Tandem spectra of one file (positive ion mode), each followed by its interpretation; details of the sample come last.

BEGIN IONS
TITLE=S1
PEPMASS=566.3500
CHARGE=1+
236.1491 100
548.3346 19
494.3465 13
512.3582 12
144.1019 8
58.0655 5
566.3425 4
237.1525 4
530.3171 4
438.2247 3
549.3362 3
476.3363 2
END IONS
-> Best ion formula, uncertain: C31H52NO6S+. Observed at 193 s.
Fragment ions: m/z 58.0655 C3H8N+; m/z 144.1019 C7H14NO2+; m/z 236.1491 C10H22NO5+; m/z 494.3465 C28H48NO6+ (loss of C3H4S)

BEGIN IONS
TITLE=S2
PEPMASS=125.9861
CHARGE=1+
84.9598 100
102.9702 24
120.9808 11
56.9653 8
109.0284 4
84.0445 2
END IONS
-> Reads as calcium adduct ion (CaC3H4NO2+). Observed at 192 s.

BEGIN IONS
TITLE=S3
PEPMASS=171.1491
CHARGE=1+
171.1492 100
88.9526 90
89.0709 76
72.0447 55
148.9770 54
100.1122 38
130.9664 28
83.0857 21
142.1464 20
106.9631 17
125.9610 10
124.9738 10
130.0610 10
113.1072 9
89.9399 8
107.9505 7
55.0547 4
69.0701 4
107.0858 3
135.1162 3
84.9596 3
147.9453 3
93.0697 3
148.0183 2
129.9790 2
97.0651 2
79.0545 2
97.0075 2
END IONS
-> Ion C9H19N2O+, likely [M+H]+ of C9H18N2O; structure open. Observed at 166 s.

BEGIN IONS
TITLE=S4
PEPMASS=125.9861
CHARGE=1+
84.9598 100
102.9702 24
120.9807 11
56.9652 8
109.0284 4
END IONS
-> Reads as calcium adduct ion (CaC3H4NO2+). Observed at 164 s.

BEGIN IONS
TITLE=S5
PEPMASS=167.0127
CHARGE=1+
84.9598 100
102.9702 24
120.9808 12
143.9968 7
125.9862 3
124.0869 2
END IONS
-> Reads as inorganic or metal-containing ion. Observed at 198 s.

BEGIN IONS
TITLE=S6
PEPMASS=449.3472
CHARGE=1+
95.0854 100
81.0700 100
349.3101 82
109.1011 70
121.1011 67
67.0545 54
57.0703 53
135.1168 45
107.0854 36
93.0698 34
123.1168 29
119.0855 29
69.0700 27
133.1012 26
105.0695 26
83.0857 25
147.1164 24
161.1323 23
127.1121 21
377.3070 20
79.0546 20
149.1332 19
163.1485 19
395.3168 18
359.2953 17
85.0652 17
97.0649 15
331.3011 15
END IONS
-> Ranked ion formulas (unconfirmed): C24H49O7+ (score 0.80, explains 100%). The first would be C24H48O7 as [M+H]+. If C24H49O7+: peaks explained: 395.3168 C24H43O4+, 377.3070 C24H41O3+, 359.2953 C24H39O2+, 349.3101 C23H41O2+, 331.3011 C23H39O+, 163.1485 C12H19+, 161.1323 C12H17+, 149.1332 C11H17+, 147.1164 C11H15+, 135.1168 C10H15+, 133.1012 C10H13+, 127.1121 C8H15O+, 123.1168 C9H15+, 121.1011 C9H13+, 119.0855 C9H11+, 109.1011 C8H13+, 107.0854 C8H11+, 105.0695 C8H9+, 97.0649 C6H9O+, 95.0854 C7H11+, 93.0698 C7H9+, 85.0652 C5H9O+, 83.0857 C6H11+, 81.0700 C6H9+, 79.0546 C6H7+, 69.0700 C5H9+, 67.0545 C5H7+, 57.0703 C4H9+. Neutral losses: 3 H2O to 395.3168. Observed at 202 s.

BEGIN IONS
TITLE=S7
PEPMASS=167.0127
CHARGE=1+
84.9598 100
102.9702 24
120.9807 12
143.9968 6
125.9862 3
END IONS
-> Reads as inorganic or metal-containing ion. Observed at 164 s.

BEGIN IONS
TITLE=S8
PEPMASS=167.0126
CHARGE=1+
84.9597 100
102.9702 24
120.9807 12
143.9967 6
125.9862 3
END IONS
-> Reads as inorganic or metal-containing ion. Observed at 175 s.

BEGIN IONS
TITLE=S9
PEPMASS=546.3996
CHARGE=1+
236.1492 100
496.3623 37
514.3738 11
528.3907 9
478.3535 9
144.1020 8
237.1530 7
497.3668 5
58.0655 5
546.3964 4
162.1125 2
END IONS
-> Ranked ion formulas (unconfirmed): C29H56NO8+ (score 0.85, explains 85%). The first would be C29H55NO8 as [M+H]+. If C29H56NO8+: main product ions: 528.3907 C29H54NO7+, 514.3738 C28H52NO7+, 496.3623 C28H50NO6+, 478.3535 C28H48NO5+, 236.1492 C10H22NO5+, 144.1020 C7H14NO2+, 58.0655 C3H8N+. Neutral losses: CH4O to 514.3738. Observed at 188 s.

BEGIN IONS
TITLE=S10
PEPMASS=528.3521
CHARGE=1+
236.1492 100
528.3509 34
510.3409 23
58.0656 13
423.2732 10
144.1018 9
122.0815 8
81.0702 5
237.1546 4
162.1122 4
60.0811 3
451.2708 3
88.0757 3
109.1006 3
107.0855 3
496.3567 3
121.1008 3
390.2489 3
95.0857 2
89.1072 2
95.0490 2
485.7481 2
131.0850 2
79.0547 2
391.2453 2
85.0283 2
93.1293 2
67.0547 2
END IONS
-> Tentatively the lipid LDGTS 18:3;O2 (C28H49NO8, [M+H]+). Observed at 201 s.
Fragment ions: m/z 58.0656 C3H8N+; m/z 81.0702 C6H9+; m/z 122.0815 C4H12NO3+; m/z 144.1018 C7H14NO2+; m/z 162.1122 C7H16NO3+; m/z 236.1492 C10H22NO5+; m/z 423.2732 C24H39O6+; m/z 510.3409 C28H48NO7+ (loss of H2O); m/z 528.3509 precursor

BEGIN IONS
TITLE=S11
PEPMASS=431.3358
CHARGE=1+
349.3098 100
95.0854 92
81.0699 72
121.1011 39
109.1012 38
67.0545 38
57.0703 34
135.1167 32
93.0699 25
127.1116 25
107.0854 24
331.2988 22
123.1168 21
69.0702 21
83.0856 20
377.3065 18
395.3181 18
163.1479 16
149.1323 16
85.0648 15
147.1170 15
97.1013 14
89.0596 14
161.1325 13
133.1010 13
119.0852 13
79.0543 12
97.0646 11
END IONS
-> Best ion formula, uncertain: C24H47O6+. Observed at 204 s.
Fragment ions: m/z 57.0703 C4H9+; m/z 67.0545 C5H7+; m/z 69.0702 C5H9+; m/z 79.0543 C6H7+; m/z 81.0699 C6H9+; m/z 83.0856 C6H11+; m/z 85.0648 C5H9O+; m/z 93.0699 C7H9+; m/z 95.0854 C7H11+; m/z 97.0646 C6H9O+; m/z 97.1013 C7H13+; m/z 107.0854 C8H11+; m/z 109.1012 C8H13+; m/z 119.0852 C9H11+; m/z 121.1011 C9H13+; m/z 123.1168 C9H15+; m/z 127.1116 C8H15O+; m/z 133.1010 C10H13+; m/z 135.1167 C10H15+; m/z 147.1170 C11H15+; m/z 149.1323 C11H17+; m/z 161.1325 C12H17+; m/z 163.1479 C12H19+; m/z 331.2988 C23H39O+; m/z 349.3098 C23H41O2+ (loss of CH6O4); m/z 377.3065 C24H41O3+ (loss of 3 H2O)

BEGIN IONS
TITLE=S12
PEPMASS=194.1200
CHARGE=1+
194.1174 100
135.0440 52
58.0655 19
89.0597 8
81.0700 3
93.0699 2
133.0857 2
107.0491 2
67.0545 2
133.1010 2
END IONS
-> Ion C11H16NO2+, likely [M+H]+ of C11H15NO2; structure open. Observed at 228 s.
Structure candidates for C11H15NO2 [M+H]+, most likely first: Butyl 4-aminobenzoate, CCCCOC(=O)c1ccc(N)cc1 (0.20); pentyl pyridine-4-carboxylate, CCCCCOC(=O)c1ccncc1 (0.04); not listed (0.76)
Fragment ions: m/z 58.0655 C3H8N+; m/z 81.0700 C6H9+; m/z 93.0699 C7H9+; m/z 107.0491 C7H7O+ (loss of C4H9NO); m/z 135.0440 C8H7O2+ (loss of C3H9N); m/z 194.1174 precursor

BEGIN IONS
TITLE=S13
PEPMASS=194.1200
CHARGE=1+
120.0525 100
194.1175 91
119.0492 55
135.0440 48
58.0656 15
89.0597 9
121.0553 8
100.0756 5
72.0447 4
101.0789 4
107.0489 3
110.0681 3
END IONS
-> Best ion formula, uncertain: C11H16NO2+. Observed at 189 s.
Fragment ions: m/z 58.0656 C3H8N+; m/z 100.0756 C5H10NO+ (loss of C6H6O); m/z 119.0492 C8H7O+ (loss of C3H9NO); m/z 135.0440 C8H7O2+ (loss of C3H9N); m/z 194.1175 precursor

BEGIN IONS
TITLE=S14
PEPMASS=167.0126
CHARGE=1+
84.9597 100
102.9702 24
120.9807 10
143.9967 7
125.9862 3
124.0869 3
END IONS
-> Reads as inorganic or metal-containing ion. Observed at 208 s.

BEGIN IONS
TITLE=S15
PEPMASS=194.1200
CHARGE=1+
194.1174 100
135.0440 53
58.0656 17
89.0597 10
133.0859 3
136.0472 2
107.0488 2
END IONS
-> Ion C11H16NO2+, likely [M+H]+ of C11H15NO2; structure open. Observed at 201 s.
Structure candidates for C11H15NO2 [M+H]+, most likely first: Butyl 4-aminobenzoate, CCCCOC(=O)c1ccc(N)cc1 (0.20); pentyl pyridine-4-carboxylate, CCCCCOC(=O)c1ccncc1 (0.04); not listed (0.76)
Fragment ions: m/z 58.0656 C3H8N+; m/z 135.0440 C8H7O2+ (loss of C3H9N); m/z 194.1174 precursor

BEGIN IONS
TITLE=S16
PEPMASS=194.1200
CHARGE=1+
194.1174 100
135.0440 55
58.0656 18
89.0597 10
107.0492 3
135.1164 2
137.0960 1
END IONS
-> Ion C11H16NO2+, likely [M+H]+ of C11H15NO2; structure open. Observed at 178 s.
Structure candidates for C11H15NO2 [M+H]+, most likely first: Butyl 4-aminobenzoate, CCCCOC(=O)c1ccc(N)cc1 (0.20); pentyl pyridine-4-carboxylate, CCCCCOC(=O)c1ccncc1 (0.04); not listed (0.76)
Fragment ions: m/z 58.0656 C3H8N+; m/z 107.0492 C7H7O+ (loss of C4H9NO); m/z 135.0440 C8H7O2+ (loss of C3H9N); m/z 194.1174 precursor

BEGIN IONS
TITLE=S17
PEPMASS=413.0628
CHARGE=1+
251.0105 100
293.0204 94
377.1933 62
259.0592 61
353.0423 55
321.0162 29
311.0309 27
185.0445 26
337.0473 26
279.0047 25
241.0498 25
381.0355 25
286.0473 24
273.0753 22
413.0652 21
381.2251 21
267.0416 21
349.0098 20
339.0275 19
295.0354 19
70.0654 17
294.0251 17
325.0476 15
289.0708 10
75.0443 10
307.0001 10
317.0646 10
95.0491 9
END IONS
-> Neutral losses: C2H4O2 to 353.0423, C6H10O5 to 251.0105. Small ions: 75.0443 C3H7O2+, 70.0654 C4H8N+. Possible markers: 70.0654 (proline immonium). Observed at 179 s.

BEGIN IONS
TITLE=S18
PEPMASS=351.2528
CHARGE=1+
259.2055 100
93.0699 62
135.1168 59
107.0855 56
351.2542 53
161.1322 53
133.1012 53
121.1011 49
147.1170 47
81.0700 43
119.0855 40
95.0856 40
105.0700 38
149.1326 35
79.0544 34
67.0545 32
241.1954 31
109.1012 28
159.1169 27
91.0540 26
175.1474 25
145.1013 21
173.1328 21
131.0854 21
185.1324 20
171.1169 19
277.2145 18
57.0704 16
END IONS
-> Ion C21H35O4+, likely [M+H]+ of C21H34O4; structure open. Observed at 189 s.
Fragment ions: m/z 57.0704 C4H9+; m/z 67.0545 C5H7+; m/z 79.0544 C6H7+; m/z 81.0700 C6H9+; m/z 91.0540 C7H7+; m/z 93.0699 C7H9+; m/z 95.0856 C7H11+; m/z 105.0700 C8H9+; m/z 107.0855 C8H11+; m/z 109.1012 C8H13+; m/z 119.0855 C9H11+; m/z 121.1011 C9H13+; m/z 131.0854 C10H11+; m/z 133.1012 C10H13+; m/z 135.1168 C10H15+; m/z 145.1013 C11H13+; m/z 147.1170 C11H15+; m/z 149.1326 C11H17+; m/z 159.1169 C12H15+; m/z 161.1322 C12H17+; m/z 171.1169 C13H15+; m/z 173.1328 C13H17+; m/z 175.1474 C13H19+; m/z 185.1324 C14H17+; m/z 241.1954 C18H25+; m/z 259.2055 C18H27O+ (loss of C3H8O3); m/z 277.2145 C18H29O2+ (loss of C3H6O2); m/z 351.2542 precursor

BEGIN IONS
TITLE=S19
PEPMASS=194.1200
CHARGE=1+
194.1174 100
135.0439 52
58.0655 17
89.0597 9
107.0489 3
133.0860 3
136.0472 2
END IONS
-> Ion C11H16NO2+, likely [M+H]+ of C11H15NO2; structure open. Observed at 168 s.
Structure candidates for C11H15NO2 [M+H]+, most likely first: Butyl 4-aminobenzoate, CCCCOC(=O)c1ccc(N)cc1 (0.20); pentyl pyridine-4-carboxylate, CCCCCOC(=O)c1ccncc1 (0.04); not listed (0.76)
Fragment ions: m/z 58.0655 C3H8N+; m/z 107.0489 C7H7O+ (loss of C4H9NO); m/z 135.0439 C8H7O2+ (loss of C3H9N); m/z 194.1174 precursor

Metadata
Source given for the study: environmental samples
MS platform: Q Exactive
Preparation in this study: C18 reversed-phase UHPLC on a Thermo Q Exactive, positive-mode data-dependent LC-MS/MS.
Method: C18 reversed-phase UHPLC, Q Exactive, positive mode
Data set: EMP 500 Metabolomics
